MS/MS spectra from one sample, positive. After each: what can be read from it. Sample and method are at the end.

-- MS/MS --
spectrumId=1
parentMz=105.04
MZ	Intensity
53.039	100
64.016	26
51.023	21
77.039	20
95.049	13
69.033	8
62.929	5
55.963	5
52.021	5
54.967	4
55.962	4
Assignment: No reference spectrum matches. No confident formula. Retention time: 11.8 min.

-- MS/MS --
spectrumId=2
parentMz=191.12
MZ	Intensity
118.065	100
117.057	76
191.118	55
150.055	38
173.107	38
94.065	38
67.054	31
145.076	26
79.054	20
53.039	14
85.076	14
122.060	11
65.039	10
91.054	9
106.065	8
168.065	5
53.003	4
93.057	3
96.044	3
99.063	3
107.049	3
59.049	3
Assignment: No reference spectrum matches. No confident formula. Fragments with one fitting formula: 85.076 C4H9N2+, 67.054 C5H7+, 65.039 C5H5+, 53.039 C4H5+. Retention time: 11.8 min.

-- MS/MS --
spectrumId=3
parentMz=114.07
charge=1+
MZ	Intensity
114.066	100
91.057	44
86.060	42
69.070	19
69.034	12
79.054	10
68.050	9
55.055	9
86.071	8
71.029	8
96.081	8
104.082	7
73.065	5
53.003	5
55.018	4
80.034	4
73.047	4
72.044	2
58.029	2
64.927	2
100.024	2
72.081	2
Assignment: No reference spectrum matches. No confident formula. Retention time: 12.1 min.

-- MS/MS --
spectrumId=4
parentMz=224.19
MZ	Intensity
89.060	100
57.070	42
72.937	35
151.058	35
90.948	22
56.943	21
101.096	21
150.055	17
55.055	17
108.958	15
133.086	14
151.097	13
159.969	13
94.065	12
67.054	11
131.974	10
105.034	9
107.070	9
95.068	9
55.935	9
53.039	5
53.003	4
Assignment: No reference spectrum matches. No confident formula. Retention time: 12.0 min.

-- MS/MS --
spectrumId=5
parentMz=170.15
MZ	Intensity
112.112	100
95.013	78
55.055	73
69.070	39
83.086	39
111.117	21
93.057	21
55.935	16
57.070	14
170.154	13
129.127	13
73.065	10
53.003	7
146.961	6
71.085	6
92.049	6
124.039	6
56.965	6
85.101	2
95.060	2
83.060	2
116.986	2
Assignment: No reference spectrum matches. No confident formula. Retention time: 11.8 min.

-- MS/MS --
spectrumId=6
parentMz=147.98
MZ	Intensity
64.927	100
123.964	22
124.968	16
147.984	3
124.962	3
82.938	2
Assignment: Reads as inorganic or metal-containing ion. Confidence 0.80. Retention time: 12.1 min.

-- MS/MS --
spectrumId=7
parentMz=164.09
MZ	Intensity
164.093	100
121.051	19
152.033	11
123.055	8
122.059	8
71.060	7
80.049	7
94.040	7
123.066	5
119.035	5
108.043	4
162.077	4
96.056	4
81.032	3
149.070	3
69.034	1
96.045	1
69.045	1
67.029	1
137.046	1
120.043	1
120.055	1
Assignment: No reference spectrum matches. No confident formula. Fragments with one fitting formula: 96.056 C4H6N3+, 71.060 C3H7N2+, 69.045 C3H5N2+, 67.029 C3H3N2+. Retention time: 12.0 min.

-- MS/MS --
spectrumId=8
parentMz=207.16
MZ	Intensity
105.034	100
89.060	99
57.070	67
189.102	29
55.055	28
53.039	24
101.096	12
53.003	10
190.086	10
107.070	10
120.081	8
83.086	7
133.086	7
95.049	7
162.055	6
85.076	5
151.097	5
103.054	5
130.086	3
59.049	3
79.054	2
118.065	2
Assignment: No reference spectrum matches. No confident formula. Fragments with one fitting formula: 151.097 C6H15O4+, 133.086 C6H13O3+, 120.081 C8H10N+, 107.070 C4H11O3+, 101.096 C6H13O+, 89.060 C4H9O2+, 85.076 C4H9N2+, 57.070 C4H9+. Often a marker: 89.060 (polyethylene glycol unit); isomers are possible. Retention time: 12.0 min.

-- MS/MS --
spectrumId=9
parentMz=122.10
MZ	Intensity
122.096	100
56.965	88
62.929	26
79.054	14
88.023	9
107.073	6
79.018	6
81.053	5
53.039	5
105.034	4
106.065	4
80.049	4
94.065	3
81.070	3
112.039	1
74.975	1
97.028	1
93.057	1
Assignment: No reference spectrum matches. No confident formula. Retention time: 11.8 min.

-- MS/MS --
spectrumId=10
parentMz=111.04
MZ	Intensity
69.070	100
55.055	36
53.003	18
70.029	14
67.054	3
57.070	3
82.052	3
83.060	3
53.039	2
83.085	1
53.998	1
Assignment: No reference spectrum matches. No confident formula. Retention time: 12.0 min.

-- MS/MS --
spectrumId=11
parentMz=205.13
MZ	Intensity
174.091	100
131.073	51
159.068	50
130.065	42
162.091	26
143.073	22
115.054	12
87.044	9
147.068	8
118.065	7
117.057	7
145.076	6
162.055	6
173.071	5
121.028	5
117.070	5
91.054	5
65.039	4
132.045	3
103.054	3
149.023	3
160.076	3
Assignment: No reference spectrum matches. No confident formula. Retention time: 11.8 min.

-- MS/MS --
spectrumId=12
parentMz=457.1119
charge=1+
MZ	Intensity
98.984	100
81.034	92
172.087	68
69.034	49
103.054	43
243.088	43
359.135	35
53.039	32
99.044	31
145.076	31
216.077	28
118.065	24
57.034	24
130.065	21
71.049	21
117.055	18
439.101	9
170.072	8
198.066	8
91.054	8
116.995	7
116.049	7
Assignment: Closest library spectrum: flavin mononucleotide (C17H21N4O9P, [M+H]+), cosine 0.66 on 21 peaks; too weak to name it. No confident formula. Fragments with one fitting formula: 172.087 C10H10N3+, 170.072 C10H8N3+, 145.076 C9H9N2+, 130.065 C9H8N+, 118.065 C8H8N+, 117.055 C5H9O3+, 116.049 C8H6N+, 103.054 C8H7+, 99.044 C5H7O2+, 91.054 C7H7+, 81.034 C5H5O+, 71.049 C4H7O+, 69.034 C4H5O+, 57.034 C3H5O+, 53.039 C4H5+. Often a marker: 130.065 (indole methylene); isomers are possible. Retention time: 11.9 min.

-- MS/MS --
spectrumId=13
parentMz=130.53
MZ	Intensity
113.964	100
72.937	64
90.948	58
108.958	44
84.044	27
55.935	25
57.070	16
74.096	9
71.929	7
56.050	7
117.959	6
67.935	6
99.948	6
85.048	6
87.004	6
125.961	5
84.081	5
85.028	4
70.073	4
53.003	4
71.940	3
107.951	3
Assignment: Reads as inorganic or metal-containing ion. Confidence 0.80. Retention time: 11.9 min.

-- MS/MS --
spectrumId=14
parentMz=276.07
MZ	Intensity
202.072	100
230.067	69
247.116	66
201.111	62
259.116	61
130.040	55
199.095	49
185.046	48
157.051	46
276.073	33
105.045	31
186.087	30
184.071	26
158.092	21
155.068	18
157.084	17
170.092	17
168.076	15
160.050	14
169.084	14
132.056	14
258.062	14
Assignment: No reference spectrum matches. No confident formula. Retention time: 11.9 min.

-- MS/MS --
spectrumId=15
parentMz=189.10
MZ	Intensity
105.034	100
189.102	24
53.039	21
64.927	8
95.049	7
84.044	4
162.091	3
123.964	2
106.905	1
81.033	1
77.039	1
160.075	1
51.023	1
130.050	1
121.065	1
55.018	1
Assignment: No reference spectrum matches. No confident formula. Fragments with one fitting formula: 95.049 C6H7O+, 53.039 C4H5+. Retention time: 11.9 min.

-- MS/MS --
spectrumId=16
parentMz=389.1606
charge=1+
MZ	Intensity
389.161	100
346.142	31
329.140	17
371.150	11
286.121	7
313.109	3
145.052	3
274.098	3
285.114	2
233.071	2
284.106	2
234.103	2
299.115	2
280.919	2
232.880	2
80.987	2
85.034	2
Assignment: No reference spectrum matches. No confident formula. Retention time: 11.8 min.

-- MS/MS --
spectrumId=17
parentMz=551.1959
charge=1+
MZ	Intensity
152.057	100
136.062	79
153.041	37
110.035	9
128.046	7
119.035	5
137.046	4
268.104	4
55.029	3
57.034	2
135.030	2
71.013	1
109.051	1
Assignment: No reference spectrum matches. No confident formula. Fragments with one fitting formula: 136.062 C5H6N5+, 119.035 C5H3N4+, 110.035 C4H4N3O+. Often a marker: 136.062 (protonated adenine); isomers are possible. Retention time: 12.0 min.

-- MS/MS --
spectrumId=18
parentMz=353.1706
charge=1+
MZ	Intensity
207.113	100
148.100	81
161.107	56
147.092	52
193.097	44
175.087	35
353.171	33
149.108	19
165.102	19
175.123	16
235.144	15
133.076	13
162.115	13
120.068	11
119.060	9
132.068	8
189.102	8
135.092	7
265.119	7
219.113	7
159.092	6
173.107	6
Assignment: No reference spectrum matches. No confident formula. Fragments with one fitting formula: 173.107 C11H13N2+, 165.102 C9H13N2O+, 161.107 C10H13N2+, 159.092 C10H11N2+, 149.108 C9H13N2+, 147.092 C9H11N2+, 135.092 C8H11N2+, 133.076 C8H9N2+, 119.060 C7H7N2+. Retention time: 11.7 min.

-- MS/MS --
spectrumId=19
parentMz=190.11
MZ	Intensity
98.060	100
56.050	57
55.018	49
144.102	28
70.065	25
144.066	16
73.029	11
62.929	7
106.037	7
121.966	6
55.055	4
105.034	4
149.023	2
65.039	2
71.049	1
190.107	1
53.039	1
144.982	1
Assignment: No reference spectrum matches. No confident formula. Fragments with one fitting formula: 70.065 C4H8N+, 56.050 C3H6N+. Often a marker: 70.065 (proline immonium); isomers are possible. Retention time: 11.9 min.

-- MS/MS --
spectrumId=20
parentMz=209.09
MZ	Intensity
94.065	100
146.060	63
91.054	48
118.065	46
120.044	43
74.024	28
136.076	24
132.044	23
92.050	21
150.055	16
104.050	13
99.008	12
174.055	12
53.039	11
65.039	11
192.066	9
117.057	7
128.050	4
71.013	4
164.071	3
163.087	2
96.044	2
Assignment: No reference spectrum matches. No confident formula. Fragments with one fitting formula: 99.008 C4H3O3+, 94.065 C6H8N+, 74.024 C2H4NO2+, 65.039 C5H5+, 53.039 C4H5+. Retention time: 12.1 min.

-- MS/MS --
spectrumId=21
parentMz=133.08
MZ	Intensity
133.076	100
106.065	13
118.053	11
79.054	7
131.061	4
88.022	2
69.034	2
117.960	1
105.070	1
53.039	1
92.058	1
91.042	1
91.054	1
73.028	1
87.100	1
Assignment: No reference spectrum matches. No confident formula. Retention time: 11.7 min.

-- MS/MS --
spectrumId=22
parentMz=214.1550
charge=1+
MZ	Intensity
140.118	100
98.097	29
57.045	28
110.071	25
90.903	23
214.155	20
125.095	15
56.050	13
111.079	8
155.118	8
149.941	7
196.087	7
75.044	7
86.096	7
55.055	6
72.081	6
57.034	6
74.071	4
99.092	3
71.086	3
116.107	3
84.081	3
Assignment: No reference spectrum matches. No confident formula. Fragments with one fitting formula: 155.118 C8H15N2O+, 140.118 C7H14N3+, 110.071 C5H8N3+, 98.097 C6H12N+, 86.096 C5H12N+, 75.044 C3H7O2+, 72.081 C4H10N+, 57.045 C2H5N2+, 57.034 C3H5O+, 56.050 C3H6N+, 55.055 C4H7+. Often a marker: 110.071 (histidine immonium); isomers are possible. Retention time: 11.8 min.

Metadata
MS platform: Q Exactive
Material: metabolite standard mixture 2 (amino acids, organic acids, sugars, lactones, carnitine, choline)
Method: MS/MS fragmentation, positive mode
Run type: standard
Data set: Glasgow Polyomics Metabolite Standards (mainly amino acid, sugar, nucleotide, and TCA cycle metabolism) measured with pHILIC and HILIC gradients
